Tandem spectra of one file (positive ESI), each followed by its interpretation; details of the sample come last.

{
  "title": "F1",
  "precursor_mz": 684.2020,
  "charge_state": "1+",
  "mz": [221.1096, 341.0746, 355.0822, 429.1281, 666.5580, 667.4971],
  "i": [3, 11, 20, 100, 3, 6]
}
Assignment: Likely siloxane background ion. This scan alone may not settle the call. RT = 38.4 min

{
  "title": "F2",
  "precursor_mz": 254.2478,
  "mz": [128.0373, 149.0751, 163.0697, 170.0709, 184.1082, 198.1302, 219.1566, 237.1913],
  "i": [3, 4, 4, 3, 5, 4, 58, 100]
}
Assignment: Composition C16H32NO+; not identified further. This scan alone may not settle the call. Some main peaks are unassigned, so the spectrum may be mixed. RT = 37.8 min

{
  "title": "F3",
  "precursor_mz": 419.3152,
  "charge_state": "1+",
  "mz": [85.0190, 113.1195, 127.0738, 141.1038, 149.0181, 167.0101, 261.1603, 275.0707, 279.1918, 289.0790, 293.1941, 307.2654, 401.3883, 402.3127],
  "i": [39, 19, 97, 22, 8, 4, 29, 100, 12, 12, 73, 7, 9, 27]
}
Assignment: Composition C26H43O4+; not identified further. This scan alone may not settle the call. Some main peaks are unassigned, so the spectrum may be mixed. RT = 37.5 min

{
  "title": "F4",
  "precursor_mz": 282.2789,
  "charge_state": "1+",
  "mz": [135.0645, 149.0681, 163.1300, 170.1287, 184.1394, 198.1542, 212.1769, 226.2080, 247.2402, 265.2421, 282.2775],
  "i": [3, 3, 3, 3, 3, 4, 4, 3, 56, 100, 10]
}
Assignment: Composition C18H36NO+; not identified further. This scan alone may not settle the call. RT = 37.5 min

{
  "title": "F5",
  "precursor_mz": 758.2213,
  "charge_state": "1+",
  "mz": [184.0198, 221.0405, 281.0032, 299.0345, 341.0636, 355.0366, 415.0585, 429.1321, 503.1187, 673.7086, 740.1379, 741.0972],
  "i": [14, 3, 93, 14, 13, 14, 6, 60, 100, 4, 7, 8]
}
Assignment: Likely siloxane background ion. This scan alone may not settle the call. RT = 38.4 min

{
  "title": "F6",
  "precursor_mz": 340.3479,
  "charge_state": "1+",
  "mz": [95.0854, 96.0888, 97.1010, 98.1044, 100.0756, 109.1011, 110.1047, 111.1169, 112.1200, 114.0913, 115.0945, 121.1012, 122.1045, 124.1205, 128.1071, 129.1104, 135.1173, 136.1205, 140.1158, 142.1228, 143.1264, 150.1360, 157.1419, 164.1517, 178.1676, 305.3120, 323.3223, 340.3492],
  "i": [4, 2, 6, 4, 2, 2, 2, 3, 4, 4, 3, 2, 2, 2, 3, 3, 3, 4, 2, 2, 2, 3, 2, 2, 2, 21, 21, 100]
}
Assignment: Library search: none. No confident formula. Mass differences fit NH3 to 323.3223, H2O + NH3 to 305.3120. Low-mass fragments fit 135.1173 C10H15+, 128.1071 C7H14NO+, 121.1012 C9H13+, 114.0913 C6H12NO+, 111.1169 C8H15+, 109.1011 C8H13+, 100.0756 C5H10NO+, 97.1010 C7H13+, 95.0854 C7H11+. RT = 37.6 min

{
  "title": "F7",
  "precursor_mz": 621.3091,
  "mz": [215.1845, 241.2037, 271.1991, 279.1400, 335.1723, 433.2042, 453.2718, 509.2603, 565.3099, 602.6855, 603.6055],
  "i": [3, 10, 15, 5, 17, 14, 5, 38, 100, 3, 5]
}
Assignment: Composition C33H51O7P2+; not identified further. This scan alone may not settle the call. RT = 38.1 min

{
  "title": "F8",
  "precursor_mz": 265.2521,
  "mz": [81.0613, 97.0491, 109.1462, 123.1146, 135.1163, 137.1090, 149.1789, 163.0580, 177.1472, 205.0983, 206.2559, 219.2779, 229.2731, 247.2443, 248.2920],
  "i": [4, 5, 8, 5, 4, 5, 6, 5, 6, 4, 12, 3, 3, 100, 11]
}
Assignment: Composition C18H33O+; not identified further. This scan alone may not settle the call. RT = 38.3 min

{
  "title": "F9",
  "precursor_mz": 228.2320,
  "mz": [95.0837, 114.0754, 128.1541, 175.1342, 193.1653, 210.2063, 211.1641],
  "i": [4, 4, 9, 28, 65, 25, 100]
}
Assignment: Ion formula probably C14H30NO+. This scan alone may not settle the call. Some main peaks are unassigned, so the spectrum may be mixed. RT = 38.2 min

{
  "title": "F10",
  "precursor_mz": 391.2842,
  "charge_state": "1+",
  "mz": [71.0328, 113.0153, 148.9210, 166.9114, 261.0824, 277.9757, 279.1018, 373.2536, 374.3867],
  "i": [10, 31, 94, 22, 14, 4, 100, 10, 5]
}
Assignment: Ion formula probably C24H39O4+. This scan alone may not settle the call. Some main peaks are unassigned, so the spectrum may be mixed. RT = 37.5 min

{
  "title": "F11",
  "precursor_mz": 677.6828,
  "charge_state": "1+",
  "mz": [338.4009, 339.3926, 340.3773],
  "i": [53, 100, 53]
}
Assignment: Ion formula probably C44H87N2O2+. What was isolated is the M+2 isotope of that ion. RT = 37.7 min

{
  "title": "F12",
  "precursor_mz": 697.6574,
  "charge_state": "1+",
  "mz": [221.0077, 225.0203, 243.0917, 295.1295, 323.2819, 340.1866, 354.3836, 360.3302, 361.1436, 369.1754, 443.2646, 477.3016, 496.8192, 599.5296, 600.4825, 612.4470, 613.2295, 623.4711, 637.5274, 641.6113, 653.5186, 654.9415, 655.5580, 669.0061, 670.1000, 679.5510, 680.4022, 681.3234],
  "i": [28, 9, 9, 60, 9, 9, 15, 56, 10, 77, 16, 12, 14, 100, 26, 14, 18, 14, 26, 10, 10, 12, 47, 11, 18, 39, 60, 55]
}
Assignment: Composition C44H86N2NaO2+; not identified further. Another ion of the same compound would help confirm this. Some main peaks are unassigned, so the spectrum may be mixed. RT = 37.6 min

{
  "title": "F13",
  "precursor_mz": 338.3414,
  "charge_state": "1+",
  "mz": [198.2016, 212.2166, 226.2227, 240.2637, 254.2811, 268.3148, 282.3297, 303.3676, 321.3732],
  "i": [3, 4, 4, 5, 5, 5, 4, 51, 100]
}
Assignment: Composition C22H44NO+; not identified further. This scan alone may not settle the call. Some main peaks are unassigned, so the spectrum may be mixed. RT = 37.4 min

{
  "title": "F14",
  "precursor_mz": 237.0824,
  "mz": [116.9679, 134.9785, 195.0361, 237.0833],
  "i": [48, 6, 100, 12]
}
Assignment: Reads as calcium adduct ion (CaC8H21O3S+). RT = 38.2 min

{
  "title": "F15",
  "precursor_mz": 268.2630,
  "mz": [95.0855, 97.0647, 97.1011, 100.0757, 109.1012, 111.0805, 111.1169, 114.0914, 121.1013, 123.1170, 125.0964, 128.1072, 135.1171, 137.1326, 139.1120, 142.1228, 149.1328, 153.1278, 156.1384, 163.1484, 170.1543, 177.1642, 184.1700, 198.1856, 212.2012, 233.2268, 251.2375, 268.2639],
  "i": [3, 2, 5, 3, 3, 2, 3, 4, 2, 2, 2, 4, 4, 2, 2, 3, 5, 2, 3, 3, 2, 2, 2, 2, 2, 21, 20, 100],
  "assignment": ["C7H11+", "C6H9O+", "C7H13+", "C5H10NO+", "C8H13+", "C7H11O+", "C8H15+", "C6H12NO+", "C9H13+", "C9H15+", "C8H13O+", "C7H14NO+", "C10H15+", "C10H17+", "C9H15O+", "C8H16NO+", "", "C10H17O+", "C9H18NO+", "", "C10H20NO+ loss of C7H14", "", "C11H22NO+ loss of C6H12", "C12H24NO+ loss of C5H10", "C13H26NO+ loss of C4H8", "C17H29+ loss of H2O + NH3", "C17H31O+ loss of NH3", "C17H34NO+ (precursor)"]
}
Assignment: Tentatively the lipid FA 17:1 amide (C17H33NO, [M+H]+). RT = 37.7 min

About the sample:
Organism or sample type: Homo sapiens
MS platform: LTQ Orbitrap Velos
Preparation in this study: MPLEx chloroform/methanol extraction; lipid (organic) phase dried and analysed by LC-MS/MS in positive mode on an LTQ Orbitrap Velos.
Run details: method: lipidomics, positive mode; time: 12 hours; material: Calu-3 2B4 cells; treatment: icMERS-CoV infection
Dataset: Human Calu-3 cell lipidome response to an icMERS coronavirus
